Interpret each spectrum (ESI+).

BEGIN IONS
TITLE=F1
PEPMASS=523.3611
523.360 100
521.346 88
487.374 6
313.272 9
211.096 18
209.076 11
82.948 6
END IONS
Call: Ion formula probably C28H52NaO7+. It comes off at 504 s.

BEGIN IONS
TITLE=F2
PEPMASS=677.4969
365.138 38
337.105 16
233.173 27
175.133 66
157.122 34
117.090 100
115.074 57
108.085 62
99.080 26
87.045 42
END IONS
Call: Ion formula probably C40H69O8+. Another ion of the same compound would help confirm this. It comes off at 536 s.
Assigned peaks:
233.173 C12H25O4+
175.133 C9H19O3+
157.122 C9H17O2+
117.090 C6H13O2+
115.074 C6H11O2+
99.080 C6H11O+
87.045 C4H7O2+

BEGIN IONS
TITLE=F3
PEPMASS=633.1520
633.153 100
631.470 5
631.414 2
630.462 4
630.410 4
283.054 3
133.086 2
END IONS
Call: Likely siloxane background ion. A better scan would help confirm this. It comes off at 536 s.

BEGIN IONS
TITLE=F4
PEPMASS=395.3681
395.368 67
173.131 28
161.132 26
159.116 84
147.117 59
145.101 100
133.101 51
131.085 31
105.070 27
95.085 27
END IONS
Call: Ion C29H47+, likely [M+H-2H2O]+ of C29H50O2; structure open. Likely class: Steroids and steroid derivatives. It comes off at 547 s.
Assigned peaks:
395.368 C29H47+ (precursor)
173.131 C13H17+
161.132 C12H17+
159.116 C12H15+
147.117 C11H15+
145.101 C11H13+
133.101 C10H13+
131.085 C10H11+
105.070 C8H9+
95.085 C7H11+

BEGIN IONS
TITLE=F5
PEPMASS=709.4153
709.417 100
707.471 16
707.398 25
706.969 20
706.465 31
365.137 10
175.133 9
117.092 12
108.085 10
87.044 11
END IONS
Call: By mass alone: 87.044 C4H7O2+. It comes off at 551 s.

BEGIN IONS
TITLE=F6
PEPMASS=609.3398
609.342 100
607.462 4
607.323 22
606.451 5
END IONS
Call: Ion formula probably C34H50NaO8+. It comes off at 554 s.

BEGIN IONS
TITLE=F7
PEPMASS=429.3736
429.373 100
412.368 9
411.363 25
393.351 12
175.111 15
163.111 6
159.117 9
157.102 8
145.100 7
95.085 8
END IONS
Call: [M+H]+ of C29H48O2; a weak lead is CCC(CCC(C)C1CCC2C3C(=O)C=C4CC(O)CCC4(C)C3CCC12C)C(C)C or something close to it. It comes off at 557 s.
Chance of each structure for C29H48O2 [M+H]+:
CCC(CCC(C)C1CCC2C3C(=O)C=C4CC(O)CCC4(C)C3CCC12C)C(C)C, p=24%
6alpha-hydroxystigmast-4-en-3-one, CCC(CCC(C)C1CCC2C3CC(O)C4=CC(=O)CCC4(C)C3CCC12C)C(C)C, p=10%
CCC(CCC(C)C1CCC2C3C(C=O)=C4CC(O)CCC4(C)C3CCC12C)C(C)C, p=5%
none of these, p=61%
Assigned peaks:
429.373 C29H49O2+ (precursor)
411.363 C29H47O+ (H2O lost)
393.351 C29H45+ (2 H2O lost)
175.111 C12H15O+
163.111 C11H15O+
159.117 C12H15+
157.102 C12H13+
145.100 C11H13+
95.085 C7H11+

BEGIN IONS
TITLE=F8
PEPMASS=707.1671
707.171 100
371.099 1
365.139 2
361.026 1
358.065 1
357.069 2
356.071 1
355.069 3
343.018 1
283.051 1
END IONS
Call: Likely siloxane background ion. A better scan would help confirm this. It comes off at 566 s.

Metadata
Organism or sample type: Homo sapiens
Acquired on: maXis
This injection: material: rectal swab; method: C18 RP-UHPLC, positive, Bruker maXis Impact; clinical group: pregnant; treatment: after probiotic supplement
Data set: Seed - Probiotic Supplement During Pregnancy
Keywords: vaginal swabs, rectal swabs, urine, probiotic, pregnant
